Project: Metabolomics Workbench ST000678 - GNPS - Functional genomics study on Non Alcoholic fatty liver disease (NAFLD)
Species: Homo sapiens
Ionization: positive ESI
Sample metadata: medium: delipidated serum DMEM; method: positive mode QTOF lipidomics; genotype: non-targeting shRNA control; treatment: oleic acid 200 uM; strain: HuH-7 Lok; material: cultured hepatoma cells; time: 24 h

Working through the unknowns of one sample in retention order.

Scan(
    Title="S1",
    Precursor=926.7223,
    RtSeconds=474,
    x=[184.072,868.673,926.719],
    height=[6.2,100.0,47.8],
    ion=["C5H15NO4P+","C50H95NO8P+ loss of C3H6O","C53H101NO9P+ precursor"]
)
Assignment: Tentative composition C53H101NO9P+. Confidence 0.53.
Possible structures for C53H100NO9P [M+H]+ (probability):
  0.27 CCCCCCCCC=CCCCCCCCC(=O)OCC(COP(=O)(O)OCCNC(=O)CCCCCCCCCCC)OC(=O)CCCCCCCC=CCCCCCCCC
  0.73 none of these

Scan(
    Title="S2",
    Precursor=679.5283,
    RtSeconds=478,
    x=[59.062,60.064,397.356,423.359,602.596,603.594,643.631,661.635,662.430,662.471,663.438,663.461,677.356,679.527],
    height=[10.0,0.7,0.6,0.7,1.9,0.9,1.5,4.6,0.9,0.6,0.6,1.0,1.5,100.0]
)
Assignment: The ion is C42H72NaO5+. This ion alone may not settle the call.

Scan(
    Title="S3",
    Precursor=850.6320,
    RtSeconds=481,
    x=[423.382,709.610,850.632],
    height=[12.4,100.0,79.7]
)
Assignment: The ion is C49H89NO8P+.

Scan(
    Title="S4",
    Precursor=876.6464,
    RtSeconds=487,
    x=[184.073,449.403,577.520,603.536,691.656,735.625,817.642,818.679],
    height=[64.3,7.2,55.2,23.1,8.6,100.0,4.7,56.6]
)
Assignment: The ion is C51H91NO8P+.

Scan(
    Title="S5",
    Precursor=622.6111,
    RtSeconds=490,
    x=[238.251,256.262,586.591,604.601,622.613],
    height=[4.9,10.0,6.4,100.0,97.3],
    ion=["","C16H34NO+","C40H76NO+ loss of 2 H2O","C40H78NO2+ loss of H2O","C40H80NO3+ precursor"]
)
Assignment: Ion C40H80NO3+, likely [M+H]+ of C40H79NO3; structure open. Confidence 0.95.

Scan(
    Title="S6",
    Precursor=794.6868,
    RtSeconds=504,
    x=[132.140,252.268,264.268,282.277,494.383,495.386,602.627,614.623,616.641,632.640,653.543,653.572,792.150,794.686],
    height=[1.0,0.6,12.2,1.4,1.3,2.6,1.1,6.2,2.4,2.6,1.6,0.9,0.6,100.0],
    ion=["","C17H34N+","C18H34N+","C18H36NO+","C29H52NO5+","","C41H80NO+","C42H80NO+","C42H82NO+","","","C40H77O6+","","C48H92NO7+ precursor"]
)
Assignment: Ion C48H92NO7+, likely [M+H-H2O]+ of C48H93NO8; structure open. Confidence 0.80.

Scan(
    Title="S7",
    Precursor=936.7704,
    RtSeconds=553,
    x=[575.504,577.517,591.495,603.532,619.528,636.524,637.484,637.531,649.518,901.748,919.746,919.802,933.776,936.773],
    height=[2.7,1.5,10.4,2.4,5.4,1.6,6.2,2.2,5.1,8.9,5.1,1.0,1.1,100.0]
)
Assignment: Neutral losses: NH3 to 919.746. Formula: undetermined. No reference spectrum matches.

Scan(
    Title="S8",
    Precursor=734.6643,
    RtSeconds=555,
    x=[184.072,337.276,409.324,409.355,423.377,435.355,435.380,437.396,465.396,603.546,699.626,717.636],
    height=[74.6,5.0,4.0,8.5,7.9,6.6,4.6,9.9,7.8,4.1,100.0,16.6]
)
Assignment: Neutral losses: NH3 to 717.636, H2O + NH3 to 699.626. Formula: undetermined. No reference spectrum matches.

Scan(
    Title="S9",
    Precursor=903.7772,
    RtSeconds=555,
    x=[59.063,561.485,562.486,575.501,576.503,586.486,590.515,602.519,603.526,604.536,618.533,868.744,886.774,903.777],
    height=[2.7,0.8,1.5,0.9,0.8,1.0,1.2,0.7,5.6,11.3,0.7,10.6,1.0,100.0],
    ion=["","","C35H64NO4+","","","C37H64NO4+","C37H68NO4+","","C34H71N2O6+","","","","","C55H103N2O7+ precursor"]
)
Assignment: Tentative composition C55H103N2O7+. This ion alone may not settle the call. Confidence 0.79.

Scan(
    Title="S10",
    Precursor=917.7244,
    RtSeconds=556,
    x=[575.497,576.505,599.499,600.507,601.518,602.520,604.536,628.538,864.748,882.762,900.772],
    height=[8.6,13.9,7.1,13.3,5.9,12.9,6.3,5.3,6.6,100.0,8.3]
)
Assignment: Tentative composition C57H98NaO7+. This ion alone may not settle the call.

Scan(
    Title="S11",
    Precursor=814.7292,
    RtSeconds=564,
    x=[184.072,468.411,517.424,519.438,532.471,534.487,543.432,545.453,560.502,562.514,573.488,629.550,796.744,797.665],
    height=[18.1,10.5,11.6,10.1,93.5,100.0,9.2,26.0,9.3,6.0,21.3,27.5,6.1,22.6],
    ion=["C9H12O4+•","","C33H57O4+","C33H59O4+","C34H62NO3+","C34H64NO3+","","C35H61O4+","C36H66NO3+","","C37H65O4+","C41H73O4+","",""]
)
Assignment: Tentative composition C52H96NO5+. Confidence 0.53.

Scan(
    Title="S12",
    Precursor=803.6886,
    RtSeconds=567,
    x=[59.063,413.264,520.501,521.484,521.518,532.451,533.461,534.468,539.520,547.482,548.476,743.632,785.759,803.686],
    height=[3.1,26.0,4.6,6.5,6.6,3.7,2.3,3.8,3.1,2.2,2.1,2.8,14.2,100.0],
    ion=["","C21H37N2O6+","C38H64+•","","","C34H60O4+•","","","C38H67O+","C34H63N2O3+","","C46H83N2O5+ loss of C3H8O","","C49H91N2O6+ precursor"]
)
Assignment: Tentative composition C49H91N2O6+. This ion alone may not settle the call. Confidence 0.57.

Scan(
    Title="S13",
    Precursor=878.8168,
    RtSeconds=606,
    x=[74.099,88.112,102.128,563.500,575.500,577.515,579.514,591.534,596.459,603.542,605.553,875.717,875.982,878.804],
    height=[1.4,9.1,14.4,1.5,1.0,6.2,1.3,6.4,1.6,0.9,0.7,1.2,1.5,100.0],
    ion=["","","","C36H67O4+","","C37H69O4+","","C38H71O4+","","","C39H73O4+","","",""]
)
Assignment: Tentative composition C55H108NO6+. Confidence 0.81.

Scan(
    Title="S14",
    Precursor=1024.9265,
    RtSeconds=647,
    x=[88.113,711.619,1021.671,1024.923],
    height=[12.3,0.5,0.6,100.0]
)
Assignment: Tentative composition C66H122NO6+. Confidence 0.64.

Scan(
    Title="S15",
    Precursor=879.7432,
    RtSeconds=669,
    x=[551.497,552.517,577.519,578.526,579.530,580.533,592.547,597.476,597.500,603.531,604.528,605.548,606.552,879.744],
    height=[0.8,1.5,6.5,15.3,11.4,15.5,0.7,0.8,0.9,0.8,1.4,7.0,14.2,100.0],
    ion=["C33H68NaO4+","","","","","","","","","","","","","C55H100NaO6+ precursor"]
)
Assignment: Tentative composition C55H100NaO6+. This ion alone may not settle the call. Confidence 0.84.

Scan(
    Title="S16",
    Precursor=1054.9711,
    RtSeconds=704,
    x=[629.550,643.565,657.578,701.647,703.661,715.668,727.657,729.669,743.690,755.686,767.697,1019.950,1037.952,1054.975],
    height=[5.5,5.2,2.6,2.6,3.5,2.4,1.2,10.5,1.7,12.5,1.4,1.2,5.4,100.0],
    ion=["C41H73O4+","C42H75O4+","C43H77O4+","C46H85O4+","C46H87O4+","","C48H87O4+","","C49H91O4+","C50H91O4+","","","C68H125O6+ loss of NH3","C68H128NO6+ precursor"]
)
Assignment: Ion C68H128NO6+, likely [M+NH4]+ of C68H124O6; structure open. Confidence 0.90.
